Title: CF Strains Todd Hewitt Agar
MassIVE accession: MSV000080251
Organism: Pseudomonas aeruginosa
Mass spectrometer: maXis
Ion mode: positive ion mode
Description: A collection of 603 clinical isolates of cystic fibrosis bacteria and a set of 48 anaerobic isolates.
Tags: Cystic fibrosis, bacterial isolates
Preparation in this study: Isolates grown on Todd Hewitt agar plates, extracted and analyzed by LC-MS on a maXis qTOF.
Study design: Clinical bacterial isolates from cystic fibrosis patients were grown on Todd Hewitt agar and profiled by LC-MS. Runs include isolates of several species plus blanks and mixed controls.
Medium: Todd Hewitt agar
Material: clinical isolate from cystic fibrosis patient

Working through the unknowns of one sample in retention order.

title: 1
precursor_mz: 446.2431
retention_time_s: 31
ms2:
  86.095: 14
  101.070: 15
  127.042: 14
  129.103: 40  # C6H13N2O+
  130.067: 24  # C6H12NS+
  130.085: 25  # C6H12NO2+
  133.058: 19
  147.110: 32
  175.087: 19  # C10H11N2O+
  189.085: 20
  209.125: 17
  215.140: 14  # C10H19N2O3+
  226.156: 33
  244.164: 100  # C11H22N3O3+
Assignment: Ion C19H36N5O5S+, likely [M+H]+ of C19H35N5O5S; structure open. A better scan would help confirm this.
Ranked candidates for C19H35N5O5S [M+H]+: CSCCC(N)C(=O)NC(C)C(=O)N1CCCC1C(=O)NC(CCCCN)C(=O)O (in silico) (19%) | something else (81%)

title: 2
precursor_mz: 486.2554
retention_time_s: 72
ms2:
  129.066: 18  # C5H9N2O2+
  132.103: 26
  171.077: 22  # C7H11N2O3+
  187.107: 22  # C8H15N2O3+
  214.150: 33
  224.102: 23  # C10H14N3O3+
  225.127: 22  # C16H17O+
  243.138: 23  # C16H19O2+
  244.131: 34
  245.115: 100
  294.140: 18  # C9H20N5O6+
  341.181: 23  # C15H25N4O5+
  355.192: 18
  357.180: 18  # C20H25N2O4+
Assignment: Best ion formula, uncertain: C21H36N5O8+. The call may need more than this one scan.

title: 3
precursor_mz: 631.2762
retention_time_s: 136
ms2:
  129.100: 16
  155.078: 18
  156.086: 17
  181.097: 20  # C9H13N2O2+
  195.083: 15
  198.029: 16
  199.109: 18
  247.108: 16
  263.106: 100
  323.166: 16
  357.203: 16
  493.146: 16
  547.260: 16
  631.275: 33  # precursor
Assignment: Best ion formula, uncertain: C26H43N6O10S+. A better scan would help confirm this.
Ranked candidates for C26H42N6O10S [M+H]+: CS(=O)CCC(NC(=O)C1CCCN1C(=O)C(CCC(=O)O)NC(=O)C(CCCCN)NC(=O)C1CCC(=O)N1)C(=O)O (in silico) (12%) | something else (88%)

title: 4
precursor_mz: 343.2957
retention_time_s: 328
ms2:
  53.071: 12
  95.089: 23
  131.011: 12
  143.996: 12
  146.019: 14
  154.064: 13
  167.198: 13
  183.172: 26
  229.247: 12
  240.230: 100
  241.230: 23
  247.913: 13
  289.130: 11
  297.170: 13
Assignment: Best ion formula, uncertain: C19H39N2O3+. Some main peaks are unassigned, so the spectrum may be mixed.

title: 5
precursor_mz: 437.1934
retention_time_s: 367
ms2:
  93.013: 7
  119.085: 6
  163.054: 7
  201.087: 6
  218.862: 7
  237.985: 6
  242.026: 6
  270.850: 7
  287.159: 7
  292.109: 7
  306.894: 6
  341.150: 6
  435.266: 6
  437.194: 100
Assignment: The ion is C24H30NaO6+. This ion alone may not settle the call.

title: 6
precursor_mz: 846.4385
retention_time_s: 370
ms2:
  117.068: 6
  119.084: 13
  132.080: 6  # C9H10N+
  135.076: 8
  147.065: 8  # C6H11O4+
  259.091: 6
  413.950: 6
  415.210: 14  # C24H31O6+
  432.240: 7
  437.193: 100  # C26H29O6+
  437.256: 9
  437.302: 5  # C29H41O3+
  438.977: 5
  603.326: 5  # C37H47O7+
Assignment: Best ion formula, uncertain: C48H64NO12+. This ion alone may not settle the call.

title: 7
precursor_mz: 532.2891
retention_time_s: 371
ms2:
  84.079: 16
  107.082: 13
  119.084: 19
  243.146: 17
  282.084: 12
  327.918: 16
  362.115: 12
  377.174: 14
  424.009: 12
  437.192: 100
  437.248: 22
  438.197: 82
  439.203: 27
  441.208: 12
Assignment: Small ions: 84.079 C5H10N+.

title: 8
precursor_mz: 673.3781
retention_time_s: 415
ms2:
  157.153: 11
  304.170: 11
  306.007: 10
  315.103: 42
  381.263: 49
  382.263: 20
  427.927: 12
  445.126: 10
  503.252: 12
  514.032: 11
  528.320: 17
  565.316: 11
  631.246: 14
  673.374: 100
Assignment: The ion is C32H58NaO13+. A better scan would help confirm this.

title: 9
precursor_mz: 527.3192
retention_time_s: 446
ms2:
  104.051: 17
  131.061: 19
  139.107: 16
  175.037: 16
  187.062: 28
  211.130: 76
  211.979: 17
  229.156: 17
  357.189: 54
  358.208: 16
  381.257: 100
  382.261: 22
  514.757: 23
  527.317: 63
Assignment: Best ion formula, uncertain: C26H48NaO9+.

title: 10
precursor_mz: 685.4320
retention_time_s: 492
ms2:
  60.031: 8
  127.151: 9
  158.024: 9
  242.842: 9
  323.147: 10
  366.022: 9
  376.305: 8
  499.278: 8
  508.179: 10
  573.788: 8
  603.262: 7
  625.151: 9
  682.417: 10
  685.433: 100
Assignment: Best ion formula, uncertain: C42H63NaO4P+. This ion alone may not settle the call.

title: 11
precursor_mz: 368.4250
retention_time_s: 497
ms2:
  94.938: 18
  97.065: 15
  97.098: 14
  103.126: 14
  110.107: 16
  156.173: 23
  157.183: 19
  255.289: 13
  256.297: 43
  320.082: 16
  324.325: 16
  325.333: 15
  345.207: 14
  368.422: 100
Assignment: Ion C25H54N+, likely [M]+ of C25H54N; structure open. Some main peaks are unassigned, so the spectrum may be mixed.

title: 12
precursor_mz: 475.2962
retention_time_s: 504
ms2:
  135.007: 6
  164.915: 7
  251.045: 100  # C12H12O4P+
  252.049: 22
  293.275: 7
  302.207: 7
  307.002: 7
  307.107: 78  # C16H20O4P+
  308.112: 31
  309.120: 8
  363.170: 42  # C20H28O4P+
  364.176: 27
  364.867: 7
  419.230: 9  # C24H36O4P+ (C4H8 lost)
Assignment: [M+H]+ of C28H43O4P; best candidate, uncertain: bis(2,4-ditert-butylphenyl) hydrogen phosphate, CC(C)(C)c1ccc(OP(=O)(O)Oc2ccc(C(C)(C)C)cc2C(C)(C)C)c(C(C)(C)C)c1.
Ranked candidates for C28H43O4P [M+H]+: bis(2,4-ditert-butylphenyl) hydrogen phosphate, CC(C)(C)c1ccc(OP(=O)(O)Oc2ccc(C(C)(C)C)cc2C(C)(C)C)c(C(C)(C)C)c1 (66%) | something else (34%)

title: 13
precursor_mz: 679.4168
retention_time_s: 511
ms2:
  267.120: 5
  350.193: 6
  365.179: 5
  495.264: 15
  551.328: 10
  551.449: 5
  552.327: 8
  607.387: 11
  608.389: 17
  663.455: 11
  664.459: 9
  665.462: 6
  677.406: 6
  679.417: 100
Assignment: Best ion formula, uncertain: C39H60NaO8+. This ion alone may not settle the call.

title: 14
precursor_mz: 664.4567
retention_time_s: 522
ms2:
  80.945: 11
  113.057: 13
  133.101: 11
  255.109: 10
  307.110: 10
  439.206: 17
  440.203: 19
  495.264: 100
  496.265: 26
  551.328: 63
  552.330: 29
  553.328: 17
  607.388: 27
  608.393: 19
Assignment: Best ion formula, uncertain: C42H64O4P+. What was isolated is the M+1 isotope of that ion.

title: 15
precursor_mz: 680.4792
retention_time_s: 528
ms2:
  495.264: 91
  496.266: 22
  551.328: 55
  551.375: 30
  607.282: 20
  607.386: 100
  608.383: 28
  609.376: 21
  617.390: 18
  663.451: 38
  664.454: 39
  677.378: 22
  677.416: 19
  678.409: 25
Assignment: Best ion formula, uncertain: C42H67NO4P+.

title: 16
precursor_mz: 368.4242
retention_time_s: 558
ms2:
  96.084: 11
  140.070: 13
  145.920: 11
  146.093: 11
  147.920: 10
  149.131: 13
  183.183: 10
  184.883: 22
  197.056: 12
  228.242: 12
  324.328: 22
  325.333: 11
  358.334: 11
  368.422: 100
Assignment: Best ion formula, uncertain: C25H54N+. A better scan would help confirm this. Some main peaks are unassigned, so the spectrum may be mixed.

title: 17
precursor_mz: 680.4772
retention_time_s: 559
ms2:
  439.200: 23  # C26H32O4P+
  466.815: 7
  495.265: 76  # C30H40O4P+
  496.268: 28
  497.270: 12
  551.328: 100  # C34H48O4P+
  552.327: 54
  607.389: 79  # C38H56O4P+ (C4H11N lost)
  608.395: 34
  609.399: 10
  663.453: 49  # C42H64O4P+ (NH3 lost)
  664.457: 30
  665.438: 10
  677.402: 12
Assignment: Likely Tris(2,4-di-tert-butylphenyl)phosphate, CC(C)(C)c1ccc(OP(=O)(Oc2ccc(C(C)(C)C)cc2C(C)(C)C)Oc2ccc(C(C)(C)C)cc2C(C)(C)C)c(C(C)(C)C)c1 or a close isomer (C42H63O4P, [M+NH4]+).
Ranked candidates for C42H63O4P [M+NH4]+: Tris(2,4-di-tert-butylphenyl)phosphate, CC(C)(C)c1ccc(OP(=O)(Oc2ccc(C(C)(C)C)cc2C(C)(C)C)Oc2ccc(C(C)(C)C)cc2C(C)(C)C)c(C(C)(C)C)c1 (42%) | something else (58%)

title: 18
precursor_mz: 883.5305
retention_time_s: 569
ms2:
  162.045: 11
  202.867: 12
  223.148: 10  # C17H19+
  265.809: 10
  324.812: 10
  395.143: 12
  415.172: 12
  471.242: 15
  569.009: 10
  573.237: 10  # C25H43NaO11P+
  587.345: 13
  685.422: 31
  880.535: 11
  883.531: 100  # precursor
Assignment: A weak lead: PI 36:3, C45H81O13P, [M+Na]+. This ion alone may not settle the call.

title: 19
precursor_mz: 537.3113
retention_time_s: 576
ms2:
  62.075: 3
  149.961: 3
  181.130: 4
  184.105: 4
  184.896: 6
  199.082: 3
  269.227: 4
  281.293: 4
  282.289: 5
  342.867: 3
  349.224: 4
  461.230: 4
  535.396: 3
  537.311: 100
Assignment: Best ion formula, uncertain: C31H47NaO4P+. This ion alone may not settle the call.

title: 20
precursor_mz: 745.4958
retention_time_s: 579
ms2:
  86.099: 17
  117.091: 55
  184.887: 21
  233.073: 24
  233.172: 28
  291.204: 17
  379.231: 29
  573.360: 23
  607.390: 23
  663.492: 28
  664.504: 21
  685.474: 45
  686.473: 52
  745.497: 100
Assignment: Best ion formula, uncertain: C38H75NaO10P+. A better scan would help confirm this.

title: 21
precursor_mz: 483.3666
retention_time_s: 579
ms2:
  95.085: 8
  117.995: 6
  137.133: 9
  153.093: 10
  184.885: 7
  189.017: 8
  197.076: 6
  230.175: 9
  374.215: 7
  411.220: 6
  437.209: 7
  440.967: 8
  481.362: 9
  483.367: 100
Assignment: Best ion formula, uncertain: C26H52NaO6+. This ion alone may not settle the call.

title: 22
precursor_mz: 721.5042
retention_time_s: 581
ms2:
  87.042: 9
  295.161: 9
  337.182: 8
  495.266: 28  # C30H40O4P+
  496.312: 13
  551.325: 16  # C34H48O4P+
  551.439: 8
  552.324: 9  # C33H47NO4P+
  607.392: 29
  608.397: 12
  663.456: 28  # C42H64O4P+ (C2H6N2 lost)
  664.454: 13
  665.460: 10
  685.435: 100
Assignment: Best ion formula, uncertain: C44H70N2O4P+. This ion alone may not settle the call.

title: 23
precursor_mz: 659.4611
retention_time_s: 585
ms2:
  211.092: 13
  334.131: 14
  417.271: 13
  418.276: 15
  465.330: 15
  495.264: 39
  496.270: 13
  547.337: 17  # C28H48N2NaO7+
  548.341: 12
  551.325: 33
  599.438: 31  # C34H60N2NaO5+ (C2H4O2 lost)
  600.438: 13
  607.389: 25
  659.458: 100  # precursor
Assignment: Ion C36H64N2NaO7+, likely [M+Na]+ of C36H64N2O7; structure open. A better scan would help confirm this.

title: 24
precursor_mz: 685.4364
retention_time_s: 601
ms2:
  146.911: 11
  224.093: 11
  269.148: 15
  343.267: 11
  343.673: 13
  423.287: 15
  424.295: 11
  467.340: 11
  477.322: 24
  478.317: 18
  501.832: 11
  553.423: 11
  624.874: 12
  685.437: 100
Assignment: Best ion formula, uncertain: C42H63NaO4P+. This ion alone may not settle the call.

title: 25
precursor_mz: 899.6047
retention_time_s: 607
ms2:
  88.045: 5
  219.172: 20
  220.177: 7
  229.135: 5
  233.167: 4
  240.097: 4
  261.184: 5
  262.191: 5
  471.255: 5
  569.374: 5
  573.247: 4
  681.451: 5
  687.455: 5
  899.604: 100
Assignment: Best ion formula, uncertain: C56H83O9+. This ion alone may not settle the call.

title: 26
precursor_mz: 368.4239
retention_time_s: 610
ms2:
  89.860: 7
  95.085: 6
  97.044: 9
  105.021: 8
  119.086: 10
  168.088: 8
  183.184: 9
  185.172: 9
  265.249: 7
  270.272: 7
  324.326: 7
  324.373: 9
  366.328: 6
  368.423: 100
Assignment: Best ion formula, uncertain: C25H54N+. A better scan would help confirm this.

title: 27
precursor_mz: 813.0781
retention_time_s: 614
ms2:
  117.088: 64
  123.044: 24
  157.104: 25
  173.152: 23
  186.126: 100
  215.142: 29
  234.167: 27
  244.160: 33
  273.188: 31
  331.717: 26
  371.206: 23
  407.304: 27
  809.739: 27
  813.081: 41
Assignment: Small ions: 123.044 C7H7O2+.

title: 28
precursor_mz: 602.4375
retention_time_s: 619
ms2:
  133.062: 8  # C7H10NaO+
  179.072: 9
  189.052: 8  # C9H10NaO3+
  207.061: 9  # C9H12NaO4+
  225.076: 16  # C11H13O5+
  376.165: 7
  381.153: 7
  488.299: 23  # C26H43NNaO6+
  490.312: 30  # C26H45NNaO6+
  491.312: 11
  493.270: 8
  545.377: 8  # C31H54NaO6+ (C3H7N lost)
  600.422: 49
  602.437: 100  # precursor
Assignment: Best ion formula, uncertain: C34H61NNaO6+. A better scan would help confirm this.

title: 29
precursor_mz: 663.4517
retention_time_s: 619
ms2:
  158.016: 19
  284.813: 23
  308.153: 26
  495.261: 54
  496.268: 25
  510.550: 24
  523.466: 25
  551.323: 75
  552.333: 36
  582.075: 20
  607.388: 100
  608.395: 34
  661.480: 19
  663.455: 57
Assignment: Precursor loses C4H8 to 607.388.
